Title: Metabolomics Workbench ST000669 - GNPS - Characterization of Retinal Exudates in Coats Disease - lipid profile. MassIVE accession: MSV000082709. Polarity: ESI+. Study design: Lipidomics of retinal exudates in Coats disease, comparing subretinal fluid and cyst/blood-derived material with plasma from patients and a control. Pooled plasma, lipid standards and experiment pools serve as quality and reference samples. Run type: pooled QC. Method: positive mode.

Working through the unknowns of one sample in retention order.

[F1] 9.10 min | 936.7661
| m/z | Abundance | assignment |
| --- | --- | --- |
| 919.7315 | 8 | C57H100NaO7+ (NH3 lost) |
| 901.7241 | 100 |  |
| 878.6973 | 35 | C54H95NaO7+• |
| 645.4924 | 6 |  |
| 621.4807 | 10 |  |
| 619.4710 | 5 | C39H64NaO4+ |
| 615.4941 | 4 |  |
| 601.5168 | 15 |  |
| 599.5009 | 22 |  |
| 575.5018 | 63 |  |
| 573.4814 | 6 | C35H66NaO4+ |
| 309.2203 | 5 |  |
| 291.2097 | 5 |  |
Annotation: Best ion formula, uncertain: C57H103NNaO7+. This ion alone may not settle the call.

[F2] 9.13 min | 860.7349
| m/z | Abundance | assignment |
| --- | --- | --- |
| 860.7315 | 100 | C53H98NO7+ (precursor) |
| 843.7072 | 57 | C53H95O7+ (NH3 lost) |
| 825.6968 | 10 | C53H93O6+ (H2O + NH3 lost) |
| 801.6176 | 3 |  |
| 801.5496 | 4 |  |
| 759.5634 | 5 |  |
| 615.4935 | 17 |  |
| 603.5343 | 3 | C39H71O4+ |
| 601.5183 | 9 | C39H69O4+ |
| 589.4757 | 13 |  |
| 587.4673 | 20 | C37H63O5+ |
| 577.5225 | 3 | C37H69O4+ |
| 575.5015 | 9 | C37H67O4+ |
| 573.4877 | 8 | C37H65O4+ |
| 565.4788 | 4 | C35H65O5+ |
| 563.4780 | 7 |  |
| 563.4558 | 9 | C34H61NO5+• |
| 561.4506 | 21 | C35H61O5+ |
| 549.4841 | 19 | C35H65O4+ |
| 547.4728 | 7 | C35H63O4+ |
| 523.4791 | 4 |  |
| 277.2133 | 7 |  |
Annotation: Best ion formula, uncertain: C53H98NO7+.

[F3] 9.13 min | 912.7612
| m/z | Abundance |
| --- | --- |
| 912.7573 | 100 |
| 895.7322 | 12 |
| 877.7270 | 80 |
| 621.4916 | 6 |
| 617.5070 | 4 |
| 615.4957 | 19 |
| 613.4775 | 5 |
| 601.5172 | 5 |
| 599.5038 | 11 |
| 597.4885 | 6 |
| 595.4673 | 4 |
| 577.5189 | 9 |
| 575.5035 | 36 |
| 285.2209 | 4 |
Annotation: Mass differences fit NH3 to 895.7322, H2O + NH3 to 877.7270. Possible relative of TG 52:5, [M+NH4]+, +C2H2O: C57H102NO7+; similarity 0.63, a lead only.

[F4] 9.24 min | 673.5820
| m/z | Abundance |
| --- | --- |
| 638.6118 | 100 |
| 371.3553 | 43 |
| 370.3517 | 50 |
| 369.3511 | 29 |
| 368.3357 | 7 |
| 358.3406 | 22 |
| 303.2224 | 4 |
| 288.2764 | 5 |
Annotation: Best ion formula, uncertain: C47H75O2+. The selected precursor is its M+2 isotope peak.

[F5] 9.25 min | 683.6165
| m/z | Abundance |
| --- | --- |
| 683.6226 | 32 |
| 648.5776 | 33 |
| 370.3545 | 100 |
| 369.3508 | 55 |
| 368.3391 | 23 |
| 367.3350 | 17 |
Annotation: Best ion formula, uncertain: C45H80NO3+. The selected precursor is its M+1 isotope peak.

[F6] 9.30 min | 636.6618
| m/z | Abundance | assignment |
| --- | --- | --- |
| 636.6642 | 100 | C42H86NO2+ (precursor) |
| 634.6375 | 1 |  |
| 619.6344 | 2 | C42H83O2+ (NH3 lost) |
| 618.6528 | 25 | C42H84NO+ (H2O lost) |
| 368.3897 | 8 | C24H50NO+ |
| 286.3119 | 4 | C18H40NO+ |
| 268.3002 | 22 | C18H38N+ |
Annotation: [M+H]+ of C42H85NO2; a weak lead is N-[(2S,3R)-3-hydroxyoctadecan-2-yl]tetracosanamide, CCCCCCCCCCCCCCCCCCCCCCCC(=O)NC(C)C(O)CCCCCCCCCCCCCCC or something close to it.
Chance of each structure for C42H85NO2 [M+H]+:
  N-[(2S,3R)-3-hydroxyoctadecan-2-yl]tetracosanamide, CCCCCCCCCCCCCCCCCCCCCCCC(=O)NC(C)C(O)CCCCCCCCCCCCCCC: 0.53
  N-(1-hydroxyoctadecan-2-yl)tetracosanamide, CCCCCCCCCCCCCCCCCCCCCCCC(=O)NC(CO)CCCCCCCCCCCCCCCC: 0.05
  not listed: 0.42

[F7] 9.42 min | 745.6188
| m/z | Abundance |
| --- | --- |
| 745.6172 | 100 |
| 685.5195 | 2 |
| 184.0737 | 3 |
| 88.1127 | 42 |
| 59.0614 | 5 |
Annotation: By mass alone: 88.1127 C5H14N+, 59.0614 C2H7N2+.

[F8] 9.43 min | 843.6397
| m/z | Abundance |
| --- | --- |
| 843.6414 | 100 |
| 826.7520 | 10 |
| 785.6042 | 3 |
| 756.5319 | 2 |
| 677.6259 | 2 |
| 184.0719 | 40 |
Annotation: Best ion formula, uncertain: C50H88N2O6P+.

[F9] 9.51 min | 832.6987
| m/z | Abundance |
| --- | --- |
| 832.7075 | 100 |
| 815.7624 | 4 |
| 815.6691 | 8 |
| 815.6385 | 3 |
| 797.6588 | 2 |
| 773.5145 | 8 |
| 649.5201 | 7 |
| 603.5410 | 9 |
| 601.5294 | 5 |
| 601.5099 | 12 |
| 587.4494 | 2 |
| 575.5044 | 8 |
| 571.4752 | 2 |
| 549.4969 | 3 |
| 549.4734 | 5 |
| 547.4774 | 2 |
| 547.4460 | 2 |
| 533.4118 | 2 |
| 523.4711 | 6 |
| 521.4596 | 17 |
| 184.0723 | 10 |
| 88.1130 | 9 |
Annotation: Mass differences fit NH3 to 815.6691, H2O + NH3 to 797.6588. By mass alone: 88.1130 C5H14N+.

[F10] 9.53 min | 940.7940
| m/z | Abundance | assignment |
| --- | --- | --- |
| 923.7524 | 18 |  |
| 905.7580 | 100 | C59H101O6+ (H2O + NH3 lost) |
| 649.5175 | 6 |  |
| 643.4742 | 4 |  |
| 641.5120 | 5 | C41H69O5+ |
| 625.5172 | 6 | C41H69O4+ |
| 623.5056 | 18 | C41H67O4+ |
| 621.4865 | 43 |  |
| 619.4684 | 4 |  |
| 605.5506 | 5 | C39H73O4+ |
| 603.5316 | 46 | C39H71O4+ |
| 595.4742 | 6 | C39H63O4+ |
| 579.5348 | 5 | C37H71O4+ |
| 577.5193 | 20 | C37H69O4+ |
| 337.2738 | 5 | C21H37O3+ |
| 285.2219 | 8 | C20H29O+ |
| 267.2112 | 4 | C20H27+ |
Annotation: Best ion formula, uncertain: C59H106NO7+.

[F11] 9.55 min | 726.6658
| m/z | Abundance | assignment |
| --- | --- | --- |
| 726.6556 | 100 | C44H88NO6+ (precursor) |
| 667.5027 | 1 |  |
| 565.5264 | 1 |  |
| 537.4886 | 15 | C34H65O4+ |
| 523.4686 | 4 | C33H63O4+ |
| 509.4555 | 25 | C32H61O4+ |
| 495.4419 | 8 | C31H59O4+ |
| 481.4266 | 22 | C30H57O4+ |
| 467.4084 | 23 | C29H55O4+ |
| 453.3926 | 22 | C28H53O4+ |
| 439.3773 | 8 | C27H51O4+ |
| 336.1287 | 1 |  |
| 88.1119 | 3 |  |
Annotation: Best ion formula, uncertain: C44H88NO6+. This scan alone may not settle the call.

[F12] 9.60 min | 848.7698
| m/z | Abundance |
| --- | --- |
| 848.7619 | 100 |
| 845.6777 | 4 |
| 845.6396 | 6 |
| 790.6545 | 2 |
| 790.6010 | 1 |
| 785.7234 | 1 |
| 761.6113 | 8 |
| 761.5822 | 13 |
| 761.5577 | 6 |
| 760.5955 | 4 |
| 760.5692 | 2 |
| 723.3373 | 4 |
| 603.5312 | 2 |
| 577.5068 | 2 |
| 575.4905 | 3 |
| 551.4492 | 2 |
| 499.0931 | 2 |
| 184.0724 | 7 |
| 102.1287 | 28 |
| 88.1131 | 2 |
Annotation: By mass alone: 102.1287 C6H16N+, 88.1131 C5H14N+.

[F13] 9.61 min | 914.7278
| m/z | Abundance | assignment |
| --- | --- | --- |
| 897.7529 | 100 |  |
| 879.7394 | 49 |  |
| 813.6232 | 4 |  |
| 770.6193 | 5 |  |
| 641.5144 | 9 | C41H69O5+ |
| 623.5085 | 7 |  |
| 617.5153 | 28 | C39H69O5+ |
| 615.4944 | 62 | C39H67O5+ |
| 613.4797 | 20 | C39H65O5+ |
| 603.5320 | 36 | C39H71O4+ |
| 601.5183 | 24 | C39H69O4+ |
| 599.5042 | 10 | C39H67O4+ |
| 597.4825 | 13 |  |
| 595.4763 | 12 | C42H61NO+• |
| 593.4608 | 4 |  |
| 577.5170 | 29 | C37H69O4+ |
| 569.4653 | 7 |  |
| 285.2231 | 5 | C20H29O+ |
| 277.2172 | 8 | C18H29O2+ |
Annotation: Best ion formula, uncertain: C59H96NO6+.

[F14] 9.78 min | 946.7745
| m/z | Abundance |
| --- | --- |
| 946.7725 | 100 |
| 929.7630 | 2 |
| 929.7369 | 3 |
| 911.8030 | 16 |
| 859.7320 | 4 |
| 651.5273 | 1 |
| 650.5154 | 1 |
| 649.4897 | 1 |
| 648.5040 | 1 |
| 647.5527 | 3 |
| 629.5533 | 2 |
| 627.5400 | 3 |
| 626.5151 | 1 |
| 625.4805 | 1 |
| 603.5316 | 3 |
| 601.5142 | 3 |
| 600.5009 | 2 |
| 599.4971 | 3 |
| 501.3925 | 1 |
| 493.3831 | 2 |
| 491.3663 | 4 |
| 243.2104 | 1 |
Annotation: Best ion formula, uncertain: C61H102NO6+. The selected precursor is its M+2 isotope peak.

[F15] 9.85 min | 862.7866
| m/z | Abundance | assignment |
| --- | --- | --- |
| 862.7753 | 100 | C54H104NO6+ (precursor) |
| 845.7269 | 4 |  |
| 603.5314 | 14 | C39H71O4+ |
| 589.4816 | 2 |  |
| 577.5165 | 15 | C37H69O4+ |
| 575.5019 | 23 | C37H67O4+ |
| 551.5017 | 6 | C35H67O4+ |
| 550.4902 | 1 |  |
| 549.4875 | 8 | C35H65O4+ |
| 547.4722 | 1 | C35H63O4+ |
| 88.1134 | 29 |  |
Annotation: Composition C54H104NO6+; not identified further.

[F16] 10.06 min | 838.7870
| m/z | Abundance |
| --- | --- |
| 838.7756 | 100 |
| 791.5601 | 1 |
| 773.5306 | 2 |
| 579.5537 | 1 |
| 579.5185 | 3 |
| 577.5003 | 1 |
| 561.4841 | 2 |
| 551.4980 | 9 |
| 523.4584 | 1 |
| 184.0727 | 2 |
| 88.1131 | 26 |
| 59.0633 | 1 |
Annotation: Composition C52H104NO6+; not identified further. This scan alone may not settle the call.

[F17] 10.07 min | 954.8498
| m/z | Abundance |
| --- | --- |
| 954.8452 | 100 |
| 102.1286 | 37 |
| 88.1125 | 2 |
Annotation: Best ion formula, uncertain: C61H112NO6+.

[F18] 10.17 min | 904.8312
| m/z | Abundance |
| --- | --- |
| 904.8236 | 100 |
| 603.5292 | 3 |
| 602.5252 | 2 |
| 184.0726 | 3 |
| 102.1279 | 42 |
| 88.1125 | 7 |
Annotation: Best ion formula, uncertain: C57H110NO6+.

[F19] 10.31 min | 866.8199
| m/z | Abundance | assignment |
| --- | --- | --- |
| 866.8099 | 100 | C54H108NO6+ (precursor) |
| 586.5980 | 2 |  |
| 579.5368 | 3 | C37H71O4+ |
| 551.4954 | 3 |  |
| 549.4857 | 2 |  |
| 88.1126 | 34 |  |
Annotation: Best ion formula, uncertain: C54H108NO6+.

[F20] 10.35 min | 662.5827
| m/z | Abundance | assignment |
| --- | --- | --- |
| 662.5731 | 31 |  |
| 369.3516 | 100 | C27H45+ |
| 367.3347 | 7 | C27H43+ |
| 365.3140 | 13 |  |
| 243.2130 | 5 |  |
Annotation: Tentatively the lipid CE 18:4 (C45H72O2, [M+NH4]+).

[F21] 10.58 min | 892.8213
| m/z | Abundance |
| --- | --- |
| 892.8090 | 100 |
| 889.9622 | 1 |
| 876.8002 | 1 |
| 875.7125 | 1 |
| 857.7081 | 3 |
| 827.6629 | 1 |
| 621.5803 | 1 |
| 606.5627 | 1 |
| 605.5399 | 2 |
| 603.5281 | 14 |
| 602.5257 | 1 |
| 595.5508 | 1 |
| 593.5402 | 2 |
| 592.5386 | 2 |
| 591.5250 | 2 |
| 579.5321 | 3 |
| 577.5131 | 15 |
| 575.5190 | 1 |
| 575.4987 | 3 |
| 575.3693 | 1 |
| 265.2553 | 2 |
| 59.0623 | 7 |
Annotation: Best ion formula, uncertain: C56H108NO6+. The selected precursor is its M+2 isotope peak.

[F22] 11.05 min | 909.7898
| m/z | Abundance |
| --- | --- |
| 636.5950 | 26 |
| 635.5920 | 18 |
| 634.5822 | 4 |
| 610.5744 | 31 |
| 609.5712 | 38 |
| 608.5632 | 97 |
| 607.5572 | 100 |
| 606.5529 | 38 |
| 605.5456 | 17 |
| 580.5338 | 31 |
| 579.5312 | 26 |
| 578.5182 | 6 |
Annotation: Best ion formula, uncertain: C57H106NaO6+.
